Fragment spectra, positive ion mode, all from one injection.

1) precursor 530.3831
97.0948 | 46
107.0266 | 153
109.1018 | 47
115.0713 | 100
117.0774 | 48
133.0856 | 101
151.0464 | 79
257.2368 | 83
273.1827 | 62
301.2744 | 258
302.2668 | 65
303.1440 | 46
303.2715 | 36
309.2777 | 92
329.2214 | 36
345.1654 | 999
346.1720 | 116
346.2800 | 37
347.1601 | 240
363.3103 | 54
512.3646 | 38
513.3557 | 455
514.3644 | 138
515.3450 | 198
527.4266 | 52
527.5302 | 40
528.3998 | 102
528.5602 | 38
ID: Precursor loses NH3 to 513.3557. Tentative formulas, best first: C27H52N3O7+, score 0.54. If C27H52N3O7+: fragments: 513.3557 C27H49N2O7+, 363.3103 C20H43O5+, 345.1654 C15H25N2O7+, 309.2777 C20H37O2+, 303.1440 C14H23O7+, 302.2668 C17H36NO3+, 301.2744 C18H37O3+, 109.1018 C8H13+. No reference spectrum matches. Retention 30.7 min.

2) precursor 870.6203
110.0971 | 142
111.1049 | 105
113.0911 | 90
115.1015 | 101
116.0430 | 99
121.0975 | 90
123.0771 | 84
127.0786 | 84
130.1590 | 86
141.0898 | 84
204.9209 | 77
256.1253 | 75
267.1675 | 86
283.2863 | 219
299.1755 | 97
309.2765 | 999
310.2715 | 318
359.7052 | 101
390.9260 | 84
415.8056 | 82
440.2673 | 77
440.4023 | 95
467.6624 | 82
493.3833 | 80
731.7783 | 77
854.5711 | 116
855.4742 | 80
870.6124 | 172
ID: By mass alone: 130.1590 C8H20N+, 110.0971 C7H12N+. Formula: undetermined. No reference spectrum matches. Retention 31.1 min.

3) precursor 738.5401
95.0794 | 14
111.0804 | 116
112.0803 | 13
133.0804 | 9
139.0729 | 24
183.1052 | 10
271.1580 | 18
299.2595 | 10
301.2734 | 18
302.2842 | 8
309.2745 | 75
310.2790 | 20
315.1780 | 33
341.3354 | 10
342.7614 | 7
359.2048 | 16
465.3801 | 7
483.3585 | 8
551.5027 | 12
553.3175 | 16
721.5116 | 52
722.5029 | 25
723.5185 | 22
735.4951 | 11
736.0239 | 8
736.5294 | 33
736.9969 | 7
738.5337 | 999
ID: Precursor loses NH3 to 721.5116. Tentative formulas, best first: C42H77NO7P+, score 0.13. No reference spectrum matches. Retention 31.5 min.

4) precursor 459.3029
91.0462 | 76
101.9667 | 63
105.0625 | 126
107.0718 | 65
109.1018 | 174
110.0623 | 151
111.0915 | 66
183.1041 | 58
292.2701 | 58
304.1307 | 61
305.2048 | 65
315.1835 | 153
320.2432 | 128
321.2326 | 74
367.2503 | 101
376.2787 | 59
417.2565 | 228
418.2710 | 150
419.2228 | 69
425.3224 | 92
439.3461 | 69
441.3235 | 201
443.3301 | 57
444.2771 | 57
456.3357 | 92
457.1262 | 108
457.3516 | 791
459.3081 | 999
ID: By mass alone: 111.0915 C6H11N2+, 109.1018 C8H13+. Formula: undetermined. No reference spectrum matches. Retention 31.6 min.

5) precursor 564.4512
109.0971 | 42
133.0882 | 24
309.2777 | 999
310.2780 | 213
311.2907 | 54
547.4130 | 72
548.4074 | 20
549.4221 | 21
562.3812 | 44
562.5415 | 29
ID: [M+NH4]+ of C30H58O8; probably CCCCCCCCC=CCCCCCCCC(=O)OCCOCCOCCOCCOCCOCCO or a near isomer. Class: Fatty Acyls. Confidence 0.71. Retention 31.6 min.
Fragment ions: m/z 309.2777 C20H37O2+; m/z 311.2907 C20H39O2+; m/z 547.4130 C30H59O8+ (NH3 lost)
Ranked candidates for C30H58O8 [M+NH4]+: CCCCCCCCC=CCCCCCCCC(=O)OCCOCCOCCOCCOCCOCCO 0.71; not listed 0.29

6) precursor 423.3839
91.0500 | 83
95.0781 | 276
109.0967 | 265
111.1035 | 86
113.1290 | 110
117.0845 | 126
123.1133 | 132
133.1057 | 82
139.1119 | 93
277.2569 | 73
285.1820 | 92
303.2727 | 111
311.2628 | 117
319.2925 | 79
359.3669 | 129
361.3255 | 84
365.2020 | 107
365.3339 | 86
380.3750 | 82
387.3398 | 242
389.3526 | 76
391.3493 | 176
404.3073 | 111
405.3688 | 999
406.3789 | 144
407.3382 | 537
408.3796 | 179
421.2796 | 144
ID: Precursor loses H2O to 405.3688, CH2O2 + H2O to 359.3669. Formula: undetermined. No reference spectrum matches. Retention 31.6 min.

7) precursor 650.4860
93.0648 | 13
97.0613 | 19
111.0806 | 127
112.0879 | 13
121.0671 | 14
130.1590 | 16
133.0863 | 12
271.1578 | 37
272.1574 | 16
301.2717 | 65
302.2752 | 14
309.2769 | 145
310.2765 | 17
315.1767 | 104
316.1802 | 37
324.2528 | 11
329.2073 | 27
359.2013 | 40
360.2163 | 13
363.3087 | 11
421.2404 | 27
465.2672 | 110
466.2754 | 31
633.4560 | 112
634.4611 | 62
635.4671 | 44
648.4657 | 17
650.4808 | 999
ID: Precursor loses NH3 to 633.4560. By mass alone: 130.1590 C8H20N+. Formula: undetermined. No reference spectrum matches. Retention 31.7 min.

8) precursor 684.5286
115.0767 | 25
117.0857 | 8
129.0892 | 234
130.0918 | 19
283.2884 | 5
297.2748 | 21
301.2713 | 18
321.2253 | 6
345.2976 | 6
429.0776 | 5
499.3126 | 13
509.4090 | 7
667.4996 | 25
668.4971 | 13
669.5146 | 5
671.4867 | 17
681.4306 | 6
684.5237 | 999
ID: Precursor loses NH3 to 667.4996. Tentative formulas, best first: C35H74NO11+, score 0.37. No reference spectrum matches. Retention 31.9 min.

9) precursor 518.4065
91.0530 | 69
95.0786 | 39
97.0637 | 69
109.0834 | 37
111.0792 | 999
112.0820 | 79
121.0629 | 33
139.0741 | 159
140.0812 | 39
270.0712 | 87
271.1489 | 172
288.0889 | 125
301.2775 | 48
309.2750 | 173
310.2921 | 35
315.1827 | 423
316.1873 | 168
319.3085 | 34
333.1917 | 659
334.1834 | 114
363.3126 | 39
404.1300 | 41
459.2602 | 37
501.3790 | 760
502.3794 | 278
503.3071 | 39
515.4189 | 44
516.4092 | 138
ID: Precursor loses NH3 to 501.3790. Tentative formulas, best first: C28H56NO7+, score 0.67. The first would be C28H52O7 as [M+NH4]+. If C28H56NO7+: assigned ions: 501.3790 C28H53O7+, 334.1834 C15H28NO7+, 333.1917 C16H29O7+, 309.2750 C20H37O2+, 139.0741 C8H11O2+, 111.0792 C7H11O+, 97.0637 C6H9O+, 91.0530 C7H7+. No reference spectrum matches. Retention 32.1 min.

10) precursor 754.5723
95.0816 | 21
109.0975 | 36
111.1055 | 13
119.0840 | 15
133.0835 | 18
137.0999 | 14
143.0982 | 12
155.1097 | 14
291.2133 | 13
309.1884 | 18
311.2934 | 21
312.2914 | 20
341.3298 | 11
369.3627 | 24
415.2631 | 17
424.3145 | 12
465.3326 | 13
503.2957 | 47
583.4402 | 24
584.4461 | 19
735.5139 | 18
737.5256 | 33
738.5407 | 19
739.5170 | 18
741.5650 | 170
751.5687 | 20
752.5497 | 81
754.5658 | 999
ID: Tentative formulas, best first: C41H82NNaO7P+, score 0.14. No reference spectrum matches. Retention 32.2 min.

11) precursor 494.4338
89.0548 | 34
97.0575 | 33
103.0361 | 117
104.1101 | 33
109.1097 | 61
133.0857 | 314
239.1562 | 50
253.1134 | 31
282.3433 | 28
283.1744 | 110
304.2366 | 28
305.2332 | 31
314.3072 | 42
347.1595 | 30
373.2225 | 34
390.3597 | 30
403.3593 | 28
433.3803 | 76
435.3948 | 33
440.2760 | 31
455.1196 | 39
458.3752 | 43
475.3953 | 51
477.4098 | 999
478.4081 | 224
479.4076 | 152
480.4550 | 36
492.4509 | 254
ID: Tentative formulas, best first: C27H61NO4P+, score 0.57. If C27H61NO4P+: fragment formulas: 477.4098 C27H58O4P+, 433.3803 C25H54O3P+. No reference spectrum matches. Retention 32.4 min.

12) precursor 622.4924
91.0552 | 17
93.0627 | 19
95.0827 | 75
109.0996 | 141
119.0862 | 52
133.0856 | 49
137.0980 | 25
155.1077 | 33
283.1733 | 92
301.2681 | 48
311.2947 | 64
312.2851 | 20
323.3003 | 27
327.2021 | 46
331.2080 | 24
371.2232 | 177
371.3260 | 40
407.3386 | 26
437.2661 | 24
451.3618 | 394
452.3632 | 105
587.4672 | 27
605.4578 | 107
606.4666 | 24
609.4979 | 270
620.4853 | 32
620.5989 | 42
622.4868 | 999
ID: Precursor loses NH3 to 605.4578. By mass alone: 155.1077 C9H15O2+. Formula: undetermined. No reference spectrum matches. Retention 32.5 min.

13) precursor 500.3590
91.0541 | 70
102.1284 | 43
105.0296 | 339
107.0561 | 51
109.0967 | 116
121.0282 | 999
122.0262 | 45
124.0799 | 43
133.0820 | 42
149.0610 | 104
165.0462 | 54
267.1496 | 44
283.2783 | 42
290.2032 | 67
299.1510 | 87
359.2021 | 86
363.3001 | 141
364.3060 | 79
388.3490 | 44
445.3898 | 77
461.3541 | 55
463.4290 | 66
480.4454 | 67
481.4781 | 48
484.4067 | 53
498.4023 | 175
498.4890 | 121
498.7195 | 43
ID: Tentative composition C27H50NO7+. Confidence 0.57. Retention 32.5 min.
Fragment ions: m/z 91.0541 C7H7+; m/z 102.1284 C6H16N+; m/z 121.0282 C7H5O2+; m/z 359.2021 C18H31O7+ (C9H19N lost); m/z 364.3060 C19H42NO5+ (C8H8O2 lost)

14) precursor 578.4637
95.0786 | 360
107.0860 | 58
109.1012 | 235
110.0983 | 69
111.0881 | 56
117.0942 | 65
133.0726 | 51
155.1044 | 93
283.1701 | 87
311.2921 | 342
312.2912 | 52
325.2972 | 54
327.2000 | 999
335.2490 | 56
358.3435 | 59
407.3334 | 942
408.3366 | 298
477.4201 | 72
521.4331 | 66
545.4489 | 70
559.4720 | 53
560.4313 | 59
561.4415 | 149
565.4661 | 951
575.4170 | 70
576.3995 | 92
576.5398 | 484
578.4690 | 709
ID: By mass alone: 109.1012 C8H13+, 107.0860 C8H11+. Formula: undetermined. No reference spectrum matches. Retention 32.7 min.

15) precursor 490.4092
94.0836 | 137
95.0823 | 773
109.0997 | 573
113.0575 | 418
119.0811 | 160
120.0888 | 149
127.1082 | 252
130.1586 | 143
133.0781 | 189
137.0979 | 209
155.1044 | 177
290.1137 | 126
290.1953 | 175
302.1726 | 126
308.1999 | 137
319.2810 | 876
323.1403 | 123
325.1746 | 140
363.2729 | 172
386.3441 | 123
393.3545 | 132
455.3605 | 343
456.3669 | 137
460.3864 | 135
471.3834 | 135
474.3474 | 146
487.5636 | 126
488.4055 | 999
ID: By mass alone: 130.1586 C8H20N+. Formula: undetermined. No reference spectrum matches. Retention 32.9 min.

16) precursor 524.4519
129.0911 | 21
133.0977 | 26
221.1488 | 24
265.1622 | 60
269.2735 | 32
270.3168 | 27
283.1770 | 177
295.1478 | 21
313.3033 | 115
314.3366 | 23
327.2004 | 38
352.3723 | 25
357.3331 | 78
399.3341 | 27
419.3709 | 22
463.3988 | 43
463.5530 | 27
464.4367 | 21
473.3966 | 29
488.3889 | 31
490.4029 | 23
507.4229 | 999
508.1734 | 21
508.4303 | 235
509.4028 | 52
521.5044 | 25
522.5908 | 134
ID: Ion C28H62NO7+, likely [M+NH4]+ of C28H58O7; structure open. This scan alone may not settle the call. Confidence 0.93. Retention 33.0 min.
Fragment ions: m/z 265.1622 C12H25O6+; m/z 463.3988 C26H55O6+ (C2H7NO lost); m/z 507.4229 C28H59O7+ (NH3 lost)
Ranked candidates for C28H58O7 [M+NH4]+: CCCCCCCCCCCCCCCCOCCOCCOCCOCCOCCOCCO 0.47; not listed 0.53

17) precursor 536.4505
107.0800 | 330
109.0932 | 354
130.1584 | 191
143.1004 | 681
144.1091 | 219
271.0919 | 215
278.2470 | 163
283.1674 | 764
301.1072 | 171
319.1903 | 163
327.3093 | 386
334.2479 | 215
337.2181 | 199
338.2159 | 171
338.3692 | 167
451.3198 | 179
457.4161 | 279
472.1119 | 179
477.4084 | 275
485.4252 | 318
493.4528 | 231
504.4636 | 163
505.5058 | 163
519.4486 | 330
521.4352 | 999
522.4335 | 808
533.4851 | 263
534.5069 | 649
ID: By mass alone: 130.1584 C8H20N+. Formula: undetermined. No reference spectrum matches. Retention 33.4 min.

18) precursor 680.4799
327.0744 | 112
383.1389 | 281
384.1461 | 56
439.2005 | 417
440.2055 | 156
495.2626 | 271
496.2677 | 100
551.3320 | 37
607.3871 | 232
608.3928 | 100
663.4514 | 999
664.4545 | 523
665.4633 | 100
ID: Likely Tris(2,4-di-tert-butylphenyl)phosphate, CC(C)(C)c1ccc(OP(=O)(Oc2ccc(C(C)(C)C)cc2C(C)(C)C)Oc2ccc(C(C)(C)C)cc2C(C)(C)C)c(C(C)(C)C)c1 (C42H63O4P, [M+NH4]+). Class: Organic phosphoric acids and derivatives. Confidence 0.82. Retention 33.7 min.
Fragment ions: m/z 327.0744 C18H16O4P+; m/z 383.1389 C22H24O4P+; m/z 439.2005 C26H32O4P+; m/z 495.2626 C30H40O4P+ (C12H27N lost); m/z 607.3871 C38H56O4P+ (C4H11N lost); m/z 663.4514 C42H64O4P+ (NH3 lost)
Ranked candidates for C42H63O4P [M+NH4]+: Tris(2,4-di-tert-butylphenyl)phosphate, CC(C)(C)c1ccc(OP(=O)(Oc2ccc(C(C)(C)C)cc2C(C)(C)C)Oc2ccc(C(C)(C)C)cc2C(C)(C)C)c(C(C)(C)C)c1 0.82; not listed 0.18

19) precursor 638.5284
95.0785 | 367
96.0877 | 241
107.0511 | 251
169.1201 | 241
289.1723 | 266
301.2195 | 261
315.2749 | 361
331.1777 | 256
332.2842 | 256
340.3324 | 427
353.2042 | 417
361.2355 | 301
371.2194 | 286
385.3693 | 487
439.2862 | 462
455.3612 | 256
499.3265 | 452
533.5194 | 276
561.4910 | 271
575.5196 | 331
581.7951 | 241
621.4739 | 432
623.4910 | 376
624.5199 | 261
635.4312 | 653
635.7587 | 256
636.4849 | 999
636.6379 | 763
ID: Formula: undetermined. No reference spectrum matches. Retention 34.0 min.

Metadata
Species: Streptomyces
MS platform: micrOTOF-Q II
Insecticidal activity class: A
Method: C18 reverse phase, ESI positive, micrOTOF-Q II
Medium: A1 liquid medium
Extract: ethyl acetate
Material: bacterial culture extract
Data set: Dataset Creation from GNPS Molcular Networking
Keywords: Marine, Bacteria
